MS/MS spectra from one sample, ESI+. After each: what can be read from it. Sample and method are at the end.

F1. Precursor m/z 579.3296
55.018 5 C3H3O+
57.070 4 C4H9+
59.050 5 C3H7O+
101.023 4
134.984 3
145.005 7 C5H6O3P+
152.995 17 C3H6O5P+
162.979 18 C4H4O5P+
180.990 92 C4H6O6P+
181.993 4
188.995 4
191.010 6 C6H8O5P+
207.005 5 C6H8O6P+
216.990 10 C7H6O6P+
219.006 15 C7H8O6P+
235.000 52 C7H8O7P+
236.004 3
237.052 15 C8H14O6P+
244.985 20 C8H6O7P+
262.995 100 C8H8O8P+
263.998 7
275.068 4
291.062 3
293.114 6 C12H22O6P+
319.058 19
375.121 8
393.131 6 C16H26O9P+
449.193 8 C20H34O9P+
Call: Tentative composition C28H52O10P+. Confidence 0.67. RT = 5.0 min

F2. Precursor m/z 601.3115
140.971 2
177.029 11 C4H11NaO4P+
179.068 40 C8H12NaO3+
180.072 3
213.029 8 C7H11NaO4P+
215.045 3 C7H13NaO4P+
231.039 3
233.093 2
241.024 3 C8H11NaO5P+
259.034 47 C8H13NaO6P+
260.037 3
287.101 4 C11H21NaO5P+
315.096 67 C12H21NaO6P+
316.100 8
369.108 3 C15H23NaO7P+
397.102 2
397.177 2
425.165 3
443.180 7 C19H33NaO8P+
471.176 7 C20H33NaO9P+
499.243 20
500.245 5
501.257 3
527.238 16 C24H41NaO9P+
528.241 5
545.249 10 C24H43NaO10P+
546.252 4
601.312 100 C28H51NaO10P+ precursor
Call: C28H51NaO10P+; most likely C28H51O10P as [M+Na]+. No structure assigned. Confidence 0.84. RT = 5.0 min

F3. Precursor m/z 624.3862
55.018 4
57.070 4 C4H9+
101.023 4
145.005 3
152.995 11 C3H6O5P+
162.979 14 C4H4O5P+
180.990 92 C4H6O6P+
181.993 3
191.010 4 C6H8O5P+
199.000 3
216.990 7 C7H6O6P+
219.006 15 C7H8O6P+
235.000 42 C7H8O7P+
237.052 15 C8H14O6P+
244.985 17 C8H6O7P+
262.995 100 C8H8O8P+
263.998 8
275.068 3
291.063 3
293.114 7 C12H22O6P+
319.058 19 C12H16O8P+
349.178 3
375.121 11
393.131 7
447.346 3
449.194 20
450.198 4
505.257 4
Call: Tentative composition C30H59NO10P+. Confidence 0.67. RT = 5.0 min

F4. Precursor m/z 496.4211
57.070 28 C4H9+
59.050 6 C3H7O+
69.070 5 C5H9+
71.086 29 C5H11+
73.065 5 C4H9O+
81.070 6 C6H9+
83.086 7 C6H11+
85.101 20 C6H13+
89.060 100
90.063 4
93.070 3
95.086 6 C7H11+
97.101 7 C7H13+
103.075 8 C5H11O2+
107.086 3
109.101 4 C8H13+
111.081 3
111.117 3
117.091 3
121.101 3
133.086 48
134.089 3
177.112 14
283.175 11 C12H27O7+
285.279 4
447.349 4
479.394 8 C26H55O7+
480.400 3
Call: [M+NH4]+ of C26H54O7; a weak lead is 3,6,9,12,15,18-Hexaoxadotriacontan-1-ol, CCCCCCCCCCCCCCOCCOCCOCCOCCOCCOCCO or something close to it. Confidence 0.56. RT = 5.1 min.
Ranked candidates for C26H54O7 [M+NH4]+: 3,6,9,12,15,18-Hexaoxadotriacontan-1-ol, CCCCCCCCCCCCCCOCCOCCOCCOCCOCCOCCO 0.56; not listed 0.44

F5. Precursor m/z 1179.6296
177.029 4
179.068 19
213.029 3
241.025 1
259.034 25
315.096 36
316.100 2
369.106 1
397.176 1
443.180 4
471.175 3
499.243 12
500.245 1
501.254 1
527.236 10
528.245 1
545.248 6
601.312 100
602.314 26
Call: Composition C56H102NaO20P2+; not identified further. Another ion of the same compound would help confirm this. Some main peaks are unassigned, so the spectrum may be mixed. RT = 5.1 min

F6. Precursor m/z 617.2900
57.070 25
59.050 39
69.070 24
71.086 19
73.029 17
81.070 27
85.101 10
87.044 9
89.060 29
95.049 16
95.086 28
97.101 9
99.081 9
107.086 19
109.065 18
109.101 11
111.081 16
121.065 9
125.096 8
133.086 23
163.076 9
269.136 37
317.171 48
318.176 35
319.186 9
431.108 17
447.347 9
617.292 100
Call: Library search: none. No confident formula. By mass alone: 109.101 C8H13+, 107.086 C8H11+, 97.101 C7H13+, 95.086 C7H11+, 89.060 C4H9O2+, 87.044 C4H7O2+, 85.101 C6H13+, 81.070 C6H9+, 73.029 C3H5O2+, 71.086 C5H11+, 69.070 C5H9+, 59.050 C3H7O+, 57.070 C4H9+. Possible markers: 89.060 (polyethylene glycol unit). RT = 5.1 min

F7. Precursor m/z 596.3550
57.070 9 C4H9+
71.086 4 C5H11+
81.070 4 C6H9+
89.023 4 C3H5O3+
89.060 5 C4H9O2+
93.070 3
95.085 6 C7H11+
99.008 12 C4H3O3+
107.086 4
121.101 3
152.995 17 C3H6O5P+
162.979 17 C4H4O5P+
180.990 100 C4H6O6P+
181.994 4
199.000 5 C4H8O7P+
216.990 4
219.006 8
235.000 19 C7H8O7P+
237.052 12 C8H14O6P+
244.984 8 C8H6O7P+
262.995 44 C8H8O8P+
278.990 3
293.113 5 C12H22O6P+
319.057 10 C12H16O8P+
375.120 5
393.130 4
447.349 4
449.193 9
Call: C28H55NO10P+; most likely C28H51O10P as [M+NH4]+. No structure assigned. Confidence 0.78. RT = 5.1 min.
Ranked candidates for C28H51O10P [M+NH4]+: CCCCOC(=O)CC(C(=O)OCCCC)P(=O)(OCCCC)C(CC(=O)OCCCC)C(=O)OCCCC (in silico) 0.16; not listed 0.84

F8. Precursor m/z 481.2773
55.055 13 C4H7+
57.070 47 C4H9+
67.055 12 C5H7+
69.070 24 C5H9+
71.086 43 C5H11+
81.070 40 C6H9+
83.086 17 C6H11+
85.101 31 C6H13+
87.044 100 C4H7O2+
89.060 84 C4H9O2+
93.070 15 C7H9+
95.049 14 C6H7O+
95.086 29 C7H11+
97.065 14 C6H9O+
97.101 21 C7H13+
107.086 19 C8H11+
109.101 16 C8H13+
111.081 15 C7H11O+
113.060 13 C6H9O2+
121.102 15
125.097 18
133.086 53
135.117 17 C10H15+
153.091 13 C9H13O2+
177.113 14 C8H17O4+
283.176 13 C12H27O7+
447.348 12
481.277 51 C24H42NaO8+ precursor
Call: C24H42NaO8+; most likely C24H42O8 as [M+Na]+. No structure assigned. Another ion of the same compound would help confirm this. Confidence 0.86. RT = 5.1 min

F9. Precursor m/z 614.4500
57.034 11 C3H5O+
57.070 25 C4H9+
59.050 64 C3H7O+
69.070 8 C5H9+
71.086 22 C5H11+
81.070 16 C6H9+
83.086 7 C6H11+
85.101 14 C6H13+
87.044 18 C4H7O2+
89.060 39
93.070 11 C7H9+
95.086 13 C7H11+
97.065 7 C6H9O+
99.080 9 C6H11O+
107.086 12 C8H11+
109.065 4 C7H9O+
109.101 11 C8H13+
115.075 7 C6H11O2+
117.091 23 C6H13O2+
121.101 4
125.096 7
131.070 7 C6H11O3+
133.086 24
135.080 7
175.133 7 C9H19O3+
177.112 8
180.990 17
317.172 100
Call: Tentative composition C32H66NNaO6P+. Another ion of the same compound would help confirm this. Confidence 0.57. RT = 5.1 min

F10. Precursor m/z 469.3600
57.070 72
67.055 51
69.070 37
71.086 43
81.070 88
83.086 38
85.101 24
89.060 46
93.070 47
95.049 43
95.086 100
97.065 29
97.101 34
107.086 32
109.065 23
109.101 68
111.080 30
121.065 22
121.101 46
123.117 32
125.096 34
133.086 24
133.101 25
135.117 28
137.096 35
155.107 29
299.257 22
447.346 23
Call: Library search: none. No confident formula. By mass alone: 135.117 C10H15+, 123.117 C9H15+, 109.101 C8H13+, 107.086 C8H11+, 97.101 C7H13+, 95.086 C7H11+, 93.070 C7H9+, 89.060 C4H9O2+, 85.101 C6H13+, 83.086 C6H11+, 81.070 C6H9+, 71.086 C5H11+, 69.070 C5H9+, 67.055 C5H7+, 57.070 C4H9+. Possible markers: 89.060 (polyethylene glycol unit). RT = 5.1 min

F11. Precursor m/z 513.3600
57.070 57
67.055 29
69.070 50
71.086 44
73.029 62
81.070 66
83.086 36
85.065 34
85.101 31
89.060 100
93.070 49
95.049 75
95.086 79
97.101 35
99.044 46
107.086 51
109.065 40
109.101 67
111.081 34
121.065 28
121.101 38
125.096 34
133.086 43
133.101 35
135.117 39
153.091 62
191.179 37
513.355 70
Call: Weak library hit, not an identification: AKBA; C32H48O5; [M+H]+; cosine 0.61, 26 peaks. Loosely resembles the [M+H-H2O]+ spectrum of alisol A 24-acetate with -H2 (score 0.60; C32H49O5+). No confident formula. By mass alone: 135.117 C10H15+, 109.101 C8H13+, 107.086 C8H11+, 97.101 C7H13+, 95.086 C7H11+, 93.070 C7H9+, 89.060 C4H9O2+, 85.101 C6H13+, 83.086 C6H11+, 81.070 C6H9+, 73.029 C3H5O2+, 71.086 C5H11+, 69.070 C5H9+, 67.055 C5H7+, 57.070 C4H9+. Possible markers: 89.060 (polyethylene glycol unit). RT = 5.1 min

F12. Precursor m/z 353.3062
57.070 75 C4H9+
67.055 32 C5H7+
69.070 43 C5H9+
71.086 61 C5H11+
79.054 13 C6H7+
80.948 94
81.070 74 C6H9+
83.086 35 C6H11+
85.101 27 C6H13+
90.977 100
93.070 42 C7H9+
95.086 84 C7H11+
97.065 12 C6H9O+
97.101 30 C7H13+
99.081 23 C6H11O+
107.085 38 C8H11+
109.101 38 C8H13+
111.080 12 C7H11O+
121.101 62
123.117 35 C9H15+
133.101 27
135.117 49 C10H15+
147.117 14 C11H15+
158.964 38
230.140 25
261.220 13
335.294 87 C22H39O2+
336.298 24
Call: Composition C22H41O3+; not identified further. Confidence 0.99. RT = 5.1 min

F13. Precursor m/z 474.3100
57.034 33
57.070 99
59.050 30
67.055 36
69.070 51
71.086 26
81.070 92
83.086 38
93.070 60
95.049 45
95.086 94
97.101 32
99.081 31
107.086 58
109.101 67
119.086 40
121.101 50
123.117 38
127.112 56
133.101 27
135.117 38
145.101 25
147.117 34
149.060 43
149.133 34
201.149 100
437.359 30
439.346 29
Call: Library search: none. No confident formula. By mass alone: 149.133 C11H17+, 147.117 C11H15+, 145.101 C11H13+, 135.117 C10H15+, 123.117 C9H15+, 119.086 C9H11+, 109.101 C8H13+, 107.086 C8H11+, 97.101 C7H13+, 95.086 C7H11+, 93.070 C7H9+, 83.086 C6H11+, 81.070 C6H9+, 71.086 C5H11+, 69.070 C5H9+, 67.055 C5H7+, 59.050 C3H7O+, 57.070 C4H9+, 57.034 C3H5O+. RT = 5.1 min

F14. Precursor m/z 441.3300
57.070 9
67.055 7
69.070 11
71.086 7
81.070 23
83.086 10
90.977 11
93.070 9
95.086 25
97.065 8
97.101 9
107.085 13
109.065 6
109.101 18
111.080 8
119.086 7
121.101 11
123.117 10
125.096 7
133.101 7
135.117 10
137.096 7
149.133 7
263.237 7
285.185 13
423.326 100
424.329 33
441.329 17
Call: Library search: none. No confident formula. By mass alone: 149.133 C11H17+, 135.117 C10H15+, 123.117 C9H15+, 119.086 C9H11+, 109.101 C8H13+, 107.085 C8H11+, 97.101 C7H13+, 95.086 C7H11+, 93.070 C7H9+, 83.086 C6H11+, 81.070 C6H9+, 71.086 C5H11+, 69.070 C5H9+, 67.055 C5H7+, 57.070 C4H9+. RT = 5.1 min

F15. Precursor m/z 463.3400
57.070 40 C4H9+
69.070 19 C5H9+
71.086 34 C5H11+
81.070 24 C6H9+
83.086 15 C6H11+
85.101 20 C6H13+
87.044 8 C4H7O2+
89.060 63
90.977 8
93.070 17 C7H9+
95.086 35 C7H11+
97.065 22 C6H9O+
97.101 8 C7H13+
107.085 19 C8H11+
109.101 28 C8H13+
113.023 24 C5H5O3+
115.075 10 C6H11O2+
123.117 8 C9H15+
133.086 36
135.117 9 C10H15+
147.118 12 C11H15+
153.091 17 C9H13O2+
157.013 23 C6H5O5+
165.091 8 C10H13O2+
203.018 9
259.084 9
447.347 8
463.343 100 C28H47O5+ precursor
Call: Tentative composition C28H47O5+. This scan alone may not settle the call. Confidence 0.78. RT = 5.1 min

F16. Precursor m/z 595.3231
55.055 5 C4H7+
57.070 29 C4H9+
71.013 10 C3H3O2+
73.065 39 C4H9O+
89.023 44 C3H5O3+
98.984 7 H4O4P+
99.008 73 C4H3O3+
117.018 8 C4H5O4+
134.984 3
145.086 5 C7H13O3+
145.122 6 C8H17O2+
152.995 21 C3H6O5P+
155.070 10 C8H11O3+
162.979 21 C4H4O5P+
173.081 6 C8H13O4+
180.990 100 C4H6O6P+
181.993 3
196.985 3
199.001 5 C4H8O7P+
237.052 11 C8H14O6P+
253.047 5 C8H14O7P+
278.990 3
293.114 3
311.123 3
353.064 5 C12H18O10P+
409.126 8 C16H26O10P+
447.346 4
465.188 3
Call: Tentative composition C28H52O11P+. Confidence 0.65. RT = 5.1 min

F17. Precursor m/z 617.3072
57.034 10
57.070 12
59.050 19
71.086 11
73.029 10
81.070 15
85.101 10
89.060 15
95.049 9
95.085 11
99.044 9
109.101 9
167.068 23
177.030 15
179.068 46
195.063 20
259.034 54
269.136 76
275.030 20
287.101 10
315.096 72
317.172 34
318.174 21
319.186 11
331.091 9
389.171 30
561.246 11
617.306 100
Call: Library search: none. No confident formula. Mass differences fit C4H8 to 561.246. By mass alone: 109.101 C8H13+, 95.085 C7H11+, 89.060 C4H9O2+, 85.101 C6H13+, 81.070 C6H9+, 73.029 C3H5O2+, 71.086 C5H11+, 59.050 C3H7O+, 57.070 C4H9+, 57.034 C3H5O+. Possible markers: 89.060 (polyethylene glycol unit). RT = 5.1 min

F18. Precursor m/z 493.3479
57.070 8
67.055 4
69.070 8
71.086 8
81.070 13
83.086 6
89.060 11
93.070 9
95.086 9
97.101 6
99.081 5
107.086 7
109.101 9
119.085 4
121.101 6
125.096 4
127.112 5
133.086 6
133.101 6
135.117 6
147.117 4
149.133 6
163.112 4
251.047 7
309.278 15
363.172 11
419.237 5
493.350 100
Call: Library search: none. No confident formula. By mass alone: 149.133 C11H17+, 147.117 C11H15+, 135.117 C10H15+, 119.085 C9H11+, 109.101 C8H13+, 107.086 C8H11+, 97.101 C7H13+, 95.086 C7H11+, 93.070 C7H9+, 89.060 C4H9O2+, 83.086 C6H11+, 81.070 C6H9+, 71.086 C5H11+, 69.070 C5H9+, 67.055 C5H7+, 57.070 C4H9+. Possible markers: 89.060 (polyethylene glycol unit). RT = 5.1 min

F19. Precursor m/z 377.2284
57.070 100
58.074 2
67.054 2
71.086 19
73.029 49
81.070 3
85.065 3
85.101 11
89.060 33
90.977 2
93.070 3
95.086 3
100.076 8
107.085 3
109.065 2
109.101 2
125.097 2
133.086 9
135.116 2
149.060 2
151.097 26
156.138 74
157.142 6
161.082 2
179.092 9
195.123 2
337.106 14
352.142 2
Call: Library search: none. Tentative formulas, best first: C17H33N2O7+ 0.15. By mass alone: 89.060 C4H9O2+, 85.101 C6H13+, 73.029 C3H5O2+, 71.086 C5H11+, 57.070 C4H9+. Possible markers: 89.060 (polyethylene glycol unit). RT = 5.1 min

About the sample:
Organism: Homo sapiens
MS platform: Q Exactive
Material: oral cavity swab
Extract: ethanol-water (9:1)
Time: day 6
Method: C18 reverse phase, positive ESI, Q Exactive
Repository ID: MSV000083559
